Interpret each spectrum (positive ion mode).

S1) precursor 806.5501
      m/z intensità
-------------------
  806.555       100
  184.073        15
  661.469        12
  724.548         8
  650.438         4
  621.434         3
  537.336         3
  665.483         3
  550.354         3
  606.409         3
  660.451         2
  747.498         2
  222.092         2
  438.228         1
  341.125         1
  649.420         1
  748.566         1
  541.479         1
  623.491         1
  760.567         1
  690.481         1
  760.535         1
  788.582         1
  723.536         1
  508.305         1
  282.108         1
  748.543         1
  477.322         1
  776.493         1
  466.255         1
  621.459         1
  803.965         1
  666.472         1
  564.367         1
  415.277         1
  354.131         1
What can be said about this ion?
Tentative composition C42H81NO11P+. It comes off at 314 s.

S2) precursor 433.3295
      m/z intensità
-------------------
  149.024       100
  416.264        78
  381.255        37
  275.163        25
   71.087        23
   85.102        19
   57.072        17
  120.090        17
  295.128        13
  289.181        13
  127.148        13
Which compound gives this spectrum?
Fragments with one fitting formula: 127.148 C9H19+, 85.102 C6H13+. It comes off at 317 s.

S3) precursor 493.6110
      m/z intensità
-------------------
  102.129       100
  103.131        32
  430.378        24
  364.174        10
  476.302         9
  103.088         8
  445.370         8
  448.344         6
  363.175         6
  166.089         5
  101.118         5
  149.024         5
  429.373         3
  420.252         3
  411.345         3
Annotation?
Fragments with one fitting formula: 103.088 C4H11N2O+, 102.129 C6H16N+. It comes off at 325 s.

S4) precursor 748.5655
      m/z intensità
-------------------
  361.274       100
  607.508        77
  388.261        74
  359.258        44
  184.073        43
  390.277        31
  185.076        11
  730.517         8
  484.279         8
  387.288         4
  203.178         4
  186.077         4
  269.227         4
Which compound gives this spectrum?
Tentative composition C44H79NO6P+. Another ion of the same compound would help confirm this. It comes off at 379 s.

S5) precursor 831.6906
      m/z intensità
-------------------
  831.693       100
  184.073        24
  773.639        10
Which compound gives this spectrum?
Likely formula C47H95N2O7P ([M+H]+, ion C47H96N2O7P+). This scan alone may not settle the call. It comes off at 445 s.

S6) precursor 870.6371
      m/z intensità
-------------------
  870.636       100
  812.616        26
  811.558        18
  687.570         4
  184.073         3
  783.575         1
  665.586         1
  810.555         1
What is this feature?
Tentative composition C47H94KNO8P+. Another ion of the same compound would help confirm this. It comes off at 452 s.

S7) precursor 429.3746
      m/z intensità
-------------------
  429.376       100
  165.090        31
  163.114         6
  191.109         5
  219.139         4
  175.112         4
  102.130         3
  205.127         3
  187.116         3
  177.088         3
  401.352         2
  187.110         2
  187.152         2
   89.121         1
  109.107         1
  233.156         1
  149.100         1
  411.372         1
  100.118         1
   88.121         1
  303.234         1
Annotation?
Composition C29H49O2+; not identified further. This scan alone may not settle the call. It comes off at 475 s.

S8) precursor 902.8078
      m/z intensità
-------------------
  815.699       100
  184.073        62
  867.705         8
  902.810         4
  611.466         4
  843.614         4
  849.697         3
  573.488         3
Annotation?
Likely formula C52H105N2O6P ([M+NH4]+, ion C52H109N3O6P+). It comes off at 499 s.

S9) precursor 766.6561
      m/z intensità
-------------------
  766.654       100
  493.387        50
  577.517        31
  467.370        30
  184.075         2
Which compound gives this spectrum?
Tentative composition C46H88NO7+. It comes off at 504 s.

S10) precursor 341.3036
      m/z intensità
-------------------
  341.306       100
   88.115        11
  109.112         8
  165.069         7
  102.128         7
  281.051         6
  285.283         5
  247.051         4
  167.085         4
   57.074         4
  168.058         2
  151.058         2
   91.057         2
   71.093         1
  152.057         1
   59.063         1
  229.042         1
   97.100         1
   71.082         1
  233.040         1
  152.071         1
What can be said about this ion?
Tentative composition C21H41O3+. May be an in-source fragment. It comes off at 506 s.

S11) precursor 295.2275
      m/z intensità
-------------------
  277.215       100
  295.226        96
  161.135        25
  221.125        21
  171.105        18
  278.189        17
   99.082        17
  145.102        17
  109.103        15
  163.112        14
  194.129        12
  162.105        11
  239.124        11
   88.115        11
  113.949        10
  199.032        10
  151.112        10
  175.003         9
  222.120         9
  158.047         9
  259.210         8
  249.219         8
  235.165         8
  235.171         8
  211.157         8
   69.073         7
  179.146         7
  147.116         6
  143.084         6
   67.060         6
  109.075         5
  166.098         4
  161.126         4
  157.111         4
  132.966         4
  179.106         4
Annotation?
Composition C18H31O3+; not identified further. It comes off at 511 s.

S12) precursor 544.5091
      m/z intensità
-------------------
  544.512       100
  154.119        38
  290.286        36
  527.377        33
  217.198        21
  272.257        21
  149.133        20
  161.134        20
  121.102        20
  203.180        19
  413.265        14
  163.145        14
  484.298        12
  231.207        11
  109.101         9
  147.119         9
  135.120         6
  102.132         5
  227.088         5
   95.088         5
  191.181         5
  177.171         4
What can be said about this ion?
Fragments with one fitting formula: 149.133 C11H17+, 121.102 C9H13+, 109.101 C8H13+. It comes off at 526 s.

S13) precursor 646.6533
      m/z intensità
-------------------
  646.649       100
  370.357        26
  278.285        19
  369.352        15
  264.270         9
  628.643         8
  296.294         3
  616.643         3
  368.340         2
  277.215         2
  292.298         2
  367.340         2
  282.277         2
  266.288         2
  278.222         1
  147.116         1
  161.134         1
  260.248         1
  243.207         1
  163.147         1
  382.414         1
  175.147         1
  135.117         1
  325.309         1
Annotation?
Neutral losses: H2O to 628.643, CH2O to 616.643. Tentative composition C43H84NO2+. It comes off at 542 s.

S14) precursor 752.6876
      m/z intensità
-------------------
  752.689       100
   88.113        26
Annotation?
Fragments with one fitting formula: 88.113 C5H14N+. Formula candidates: C50H90NO3+ 0.29. It comes off at 553 s.

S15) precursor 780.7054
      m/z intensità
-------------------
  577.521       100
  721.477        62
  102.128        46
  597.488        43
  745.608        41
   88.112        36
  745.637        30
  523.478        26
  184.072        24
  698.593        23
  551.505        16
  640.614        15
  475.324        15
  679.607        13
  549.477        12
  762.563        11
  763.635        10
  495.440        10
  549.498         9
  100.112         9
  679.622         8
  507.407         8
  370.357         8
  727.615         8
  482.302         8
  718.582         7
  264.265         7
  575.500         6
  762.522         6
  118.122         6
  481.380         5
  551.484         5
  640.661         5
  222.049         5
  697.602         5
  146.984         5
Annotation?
Tentative composition C48H94NO6+. It comes off at 553 s.

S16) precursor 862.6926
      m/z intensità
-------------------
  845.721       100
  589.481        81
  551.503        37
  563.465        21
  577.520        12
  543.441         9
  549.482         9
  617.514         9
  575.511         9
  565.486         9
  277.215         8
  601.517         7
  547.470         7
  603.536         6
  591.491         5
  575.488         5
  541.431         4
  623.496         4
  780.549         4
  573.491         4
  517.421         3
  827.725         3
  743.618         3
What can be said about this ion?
Composition C55H92NO6+; not identified further. Class: Glycerolipids. It comes off at 562 s.

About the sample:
Organism: Rattus norvegicus
Material: plasma
Method: RP LC-QTOF
Data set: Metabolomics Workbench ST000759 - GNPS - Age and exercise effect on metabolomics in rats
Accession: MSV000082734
